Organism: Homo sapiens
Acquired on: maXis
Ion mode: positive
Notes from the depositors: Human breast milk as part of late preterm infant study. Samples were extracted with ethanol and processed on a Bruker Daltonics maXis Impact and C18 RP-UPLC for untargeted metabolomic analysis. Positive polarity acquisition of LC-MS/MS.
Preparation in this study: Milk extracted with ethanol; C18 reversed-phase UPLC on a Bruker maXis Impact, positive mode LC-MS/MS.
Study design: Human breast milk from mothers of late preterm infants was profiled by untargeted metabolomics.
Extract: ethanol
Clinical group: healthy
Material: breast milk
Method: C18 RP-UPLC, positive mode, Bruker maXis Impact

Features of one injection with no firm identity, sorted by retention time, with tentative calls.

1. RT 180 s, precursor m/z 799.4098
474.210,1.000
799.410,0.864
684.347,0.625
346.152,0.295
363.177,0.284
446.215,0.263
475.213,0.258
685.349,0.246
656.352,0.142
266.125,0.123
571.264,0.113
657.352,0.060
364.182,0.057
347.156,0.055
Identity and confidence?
Ion formula probably C37H55N10O10+.
Peaks:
- m/z 684.347 C32H46N9O8+
- m/z 799.410 precursor

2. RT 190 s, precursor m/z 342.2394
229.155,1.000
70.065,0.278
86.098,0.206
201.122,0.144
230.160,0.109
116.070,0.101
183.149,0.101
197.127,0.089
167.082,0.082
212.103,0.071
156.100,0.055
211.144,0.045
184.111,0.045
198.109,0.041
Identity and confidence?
diprotin A, CCC(C)C(N)C(=O)N1CCCC1C(=O)NC(C(=O)O)C(C)CC or a close isomer (C17H31N3O4, [M+H]+). A better scan would help confirm this.
Possible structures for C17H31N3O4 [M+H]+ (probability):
- diprotin A, CCC(C)C(N)C(=O)N1CCCC1C(=O)NC(C(=O)O)C(C)CC (0.18)
- Leu-Pro-Ile, CCC(C)C(NC(=O)C1CCCN1C(=O)C(N)CC(C)C)C(=O)O (0.06)
- Ile-Pro-Leu, CCC(C)C(N)C(=O)N1CCCC1C(=O)NC(CC(C)C)C(=O)O (0.05)
- Leu-Pro-Leu, CC(C)CC(N)C(=O)N1CCCC1C(=O)NC(CC(C)C)C(=O)O (0.05)
- something else (0.66)
Peaks:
- m/z 70.065 C4H8N+
- m/z 116.070 C5H10NO2+
- m/z 167.082 C8H11N2O2+
- m/z 183.149 C10H19N2O+
- m/z 211.144 C11H19N2O2+
- m/z 212.103 C9H14N3O3+
- m/z 229.155 C11H21N2O3+

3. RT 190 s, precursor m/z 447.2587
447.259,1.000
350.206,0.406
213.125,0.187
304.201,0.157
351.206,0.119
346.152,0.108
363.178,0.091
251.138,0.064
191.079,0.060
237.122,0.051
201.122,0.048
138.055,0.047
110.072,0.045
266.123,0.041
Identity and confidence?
Ion formula probably C21H36N4NaO5+.
Peaks:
- m/z 110.072 C5H8N3+
- m/z 138.055 C7H8NO2+
- m/z 191.079 C8H12N2NaO2+
- m/z 213.125 C13H18NaO+
- m/z 346.152 C16H23N2NaO5+•
- m/z 350.206 C16H29N3NaO4+ (C5H7NO lost)
- m/z 447.259 precursor

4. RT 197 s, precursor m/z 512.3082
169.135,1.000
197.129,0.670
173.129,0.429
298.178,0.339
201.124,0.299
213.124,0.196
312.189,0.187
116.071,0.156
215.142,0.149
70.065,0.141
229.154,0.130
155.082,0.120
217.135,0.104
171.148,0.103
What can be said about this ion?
Fragments with one fitting formula: 173.129 C8H17N2O2+, 155.082 C7H11N2O2+, 116.071 C5H10NO2+, 70.065 C4H8N+.

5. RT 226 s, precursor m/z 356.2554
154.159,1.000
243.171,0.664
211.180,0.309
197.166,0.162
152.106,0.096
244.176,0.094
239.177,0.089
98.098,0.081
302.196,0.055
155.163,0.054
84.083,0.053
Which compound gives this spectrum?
Ion C18H34N3O4+, likely [M+H]+ of C18H33N3O4; structure open.
Peaks:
- m/z 154.159 C10H20N+
- m/z 197.166 C11H21N2O+
- m/z 211.180 C12H23N2O+
- m/z 243.171 C12H23N2O3+

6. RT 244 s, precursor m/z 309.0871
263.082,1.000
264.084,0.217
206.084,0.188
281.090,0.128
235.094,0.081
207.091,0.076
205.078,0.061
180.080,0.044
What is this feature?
Likely Flazin, O=C(O)c1cc2c([nH]c3ccccc32)c(-c2ccc(CO)o2)n1 (C17H12N2O4, [M+H]+). Class: Harmala alkaloids.
Possible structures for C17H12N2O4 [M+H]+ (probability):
- Flazin, O=C(O)c1cc2c([nH]c3ccccc32)c(-c2ccc(CO)o2)n1 (0.80)
- something else (0.20)
Peaks:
- m/z 180.080 C13H10N+
- m/z 206.084 C14H10N2+•
- m/z 207.091 C14H11N2+
- m/z 263.082 C16H11N2O2+ (CH2O2 lost)

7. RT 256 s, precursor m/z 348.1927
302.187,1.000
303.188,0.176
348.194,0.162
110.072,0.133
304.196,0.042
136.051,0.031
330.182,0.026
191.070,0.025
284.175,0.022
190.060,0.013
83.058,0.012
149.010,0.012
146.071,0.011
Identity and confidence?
Ion formula probably C18H26N3O4+.
Peaks:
- m/z 110.072 C5H8N3+
- m/z 302.187 C17H24N3O2+ (CH2O2 lost)
- m/z 348.194 precursor

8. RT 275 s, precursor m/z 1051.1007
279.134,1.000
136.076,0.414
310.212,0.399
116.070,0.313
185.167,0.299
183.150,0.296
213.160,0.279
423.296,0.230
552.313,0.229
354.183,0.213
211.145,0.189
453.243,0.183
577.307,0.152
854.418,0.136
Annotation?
Fragments with one fitting formula: 136.076 C8H10NO+, 116.070 C5H10NO2+.

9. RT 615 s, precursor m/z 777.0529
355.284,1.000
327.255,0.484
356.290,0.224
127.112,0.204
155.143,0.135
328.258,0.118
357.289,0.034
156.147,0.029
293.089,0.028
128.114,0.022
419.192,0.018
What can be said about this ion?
Fragments with one fitting formula: 155.143 C10H19O+, 127.112 C8H15O+.
